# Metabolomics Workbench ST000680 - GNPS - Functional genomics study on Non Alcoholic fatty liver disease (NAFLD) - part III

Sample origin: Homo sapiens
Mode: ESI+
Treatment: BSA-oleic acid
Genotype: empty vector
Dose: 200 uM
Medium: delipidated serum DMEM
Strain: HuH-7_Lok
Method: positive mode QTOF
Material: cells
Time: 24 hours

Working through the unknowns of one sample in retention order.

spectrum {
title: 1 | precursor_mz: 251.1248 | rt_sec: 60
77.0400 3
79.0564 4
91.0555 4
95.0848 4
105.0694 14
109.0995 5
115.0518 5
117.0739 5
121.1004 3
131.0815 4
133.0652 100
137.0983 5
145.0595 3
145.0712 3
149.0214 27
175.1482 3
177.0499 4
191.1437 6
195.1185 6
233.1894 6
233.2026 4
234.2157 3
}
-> Formula candidates: C9H19N2O6+ (score 0.10, explains 36%).

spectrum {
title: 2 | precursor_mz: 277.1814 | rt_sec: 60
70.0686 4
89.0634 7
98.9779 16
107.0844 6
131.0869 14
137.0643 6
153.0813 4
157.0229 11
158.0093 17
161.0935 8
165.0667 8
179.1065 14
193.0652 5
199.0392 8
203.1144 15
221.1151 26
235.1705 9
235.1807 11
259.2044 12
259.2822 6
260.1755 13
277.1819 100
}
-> Tentative composition C17H25O3+. A better scan would help confirm this.

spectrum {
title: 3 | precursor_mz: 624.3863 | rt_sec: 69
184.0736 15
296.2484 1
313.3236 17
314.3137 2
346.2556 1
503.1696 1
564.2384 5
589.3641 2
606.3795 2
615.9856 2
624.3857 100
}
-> Tentative composition C30H59NO10P+.

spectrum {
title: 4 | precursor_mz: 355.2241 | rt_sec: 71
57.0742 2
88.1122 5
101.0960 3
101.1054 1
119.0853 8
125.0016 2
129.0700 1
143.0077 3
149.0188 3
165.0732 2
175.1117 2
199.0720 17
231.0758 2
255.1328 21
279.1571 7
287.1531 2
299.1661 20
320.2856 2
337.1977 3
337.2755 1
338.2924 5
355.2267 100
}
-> Composition C16H36O6P+; not identified further. A better scan would help confirm this.

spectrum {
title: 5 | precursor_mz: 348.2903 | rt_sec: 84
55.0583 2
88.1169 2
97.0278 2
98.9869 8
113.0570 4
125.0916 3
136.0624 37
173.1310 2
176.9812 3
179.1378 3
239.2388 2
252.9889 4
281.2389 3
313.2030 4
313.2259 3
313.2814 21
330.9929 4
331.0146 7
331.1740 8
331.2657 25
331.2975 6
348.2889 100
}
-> Tentative composition C22H38NO2+.

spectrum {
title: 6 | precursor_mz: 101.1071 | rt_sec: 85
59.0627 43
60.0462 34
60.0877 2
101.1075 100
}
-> C5H13N2+; most likely C5H12N2 as [M+H]+. No structure assigned.

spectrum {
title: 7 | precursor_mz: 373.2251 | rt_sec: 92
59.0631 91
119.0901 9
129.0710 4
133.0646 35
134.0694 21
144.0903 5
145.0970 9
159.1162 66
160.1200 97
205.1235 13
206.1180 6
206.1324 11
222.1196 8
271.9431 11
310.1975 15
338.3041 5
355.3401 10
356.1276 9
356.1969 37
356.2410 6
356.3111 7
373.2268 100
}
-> Losses from the precursor: NH3 to 356.1969. Small ions: 159.1162 C12H15+, 145.0970 C6H13N2O2+.

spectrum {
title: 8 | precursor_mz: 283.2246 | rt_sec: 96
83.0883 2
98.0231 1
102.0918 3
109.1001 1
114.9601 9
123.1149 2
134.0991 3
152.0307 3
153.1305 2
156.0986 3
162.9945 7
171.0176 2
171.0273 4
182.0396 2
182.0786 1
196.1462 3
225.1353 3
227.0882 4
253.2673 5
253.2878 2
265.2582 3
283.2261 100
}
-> No annotation.
